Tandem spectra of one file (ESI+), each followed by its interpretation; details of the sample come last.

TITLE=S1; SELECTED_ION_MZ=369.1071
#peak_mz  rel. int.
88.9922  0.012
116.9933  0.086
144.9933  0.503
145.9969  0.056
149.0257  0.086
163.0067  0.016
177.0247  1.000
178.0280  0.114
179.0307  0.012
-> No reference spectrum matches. Ranked ion formulas (unconfirmed): C17H16F3N2O4+ (score 0.27, explains 97%). Retention 2.6 min.

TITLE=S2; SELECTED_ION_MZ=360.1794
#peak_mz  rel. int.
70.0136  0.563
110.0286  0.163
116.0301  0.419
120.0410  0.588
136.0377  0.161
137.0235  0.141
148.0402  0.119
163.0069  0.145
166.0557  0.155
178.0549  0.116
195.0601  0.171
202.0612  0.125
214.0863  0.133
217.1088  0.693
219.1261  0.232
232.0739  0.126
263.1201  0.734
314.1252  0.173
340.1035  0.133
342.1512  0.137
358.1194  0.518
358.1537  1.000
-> Reads as metal adduct ion. Retention 2.6 min.

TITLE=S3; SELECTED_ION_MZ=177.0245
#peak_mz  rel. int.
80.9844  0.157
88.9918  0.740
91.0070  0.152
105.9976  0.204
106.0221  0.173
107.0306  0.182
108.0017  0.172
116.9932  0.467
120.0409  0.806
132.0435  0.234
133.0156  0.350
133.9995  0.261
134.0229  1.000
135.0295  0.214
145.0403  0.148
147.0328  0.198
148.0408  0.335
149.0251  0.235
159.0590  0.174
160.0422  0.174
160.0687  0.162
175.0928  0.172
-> Likely calcium adduct ion: CaC5H12NOCl+. Retention 2.6 min.

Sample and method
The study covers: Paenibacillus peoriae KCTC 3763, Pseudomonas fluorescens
Mass spectrometer: impact HD
Sample: time: day 0; extract: 50% methanol in water; material: ground coffee culture extract
Title: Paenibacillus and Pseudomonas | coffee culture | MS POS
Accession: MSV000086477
